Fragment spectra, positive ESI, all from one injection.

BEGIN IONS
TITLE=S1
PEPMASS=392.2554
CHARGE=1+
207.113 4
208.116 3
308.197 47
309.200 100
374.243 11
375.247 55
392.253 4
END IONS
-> Mass differences fit H2O to 374.243. Ion formula C21H34N3O4+; adduct and structure open. This scan alone may not settle the call. Much of the strong signal is not assigned to this ion. Observed at 628 s.

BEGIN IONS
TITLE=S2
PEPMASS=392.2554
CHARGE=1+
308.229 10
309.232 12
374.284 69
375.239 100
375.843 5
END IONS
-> Ion formula C21H34N3O4+; adduct and structure open. This scan alone may not settle the call. Much of the strong signal is not assigned to this ion. Observed at 628 s.

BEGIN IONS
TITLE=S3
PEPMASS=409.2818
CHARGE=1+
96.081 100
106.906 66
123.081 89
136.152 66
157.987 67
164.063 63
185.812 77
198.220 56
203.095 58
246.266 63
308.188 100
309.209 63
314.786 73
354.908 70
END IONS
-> Tentative composition C21H37N4O4+. Another ion of the same compound would help confirm this. Observed at 629 s.

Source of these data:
Organism: Homo sapiens
Mass spectrometer: LTQ Orbitrap Velos
Study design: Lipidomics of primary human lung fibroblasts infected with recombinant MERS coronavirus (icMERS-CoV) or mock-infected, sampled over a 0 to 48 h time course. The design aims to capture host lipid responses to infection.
Time: 12 h
Method: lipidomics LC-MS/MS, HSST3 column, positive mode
Material: primary lung fibroblasts
Treatment: mock infection (control)
Dataset: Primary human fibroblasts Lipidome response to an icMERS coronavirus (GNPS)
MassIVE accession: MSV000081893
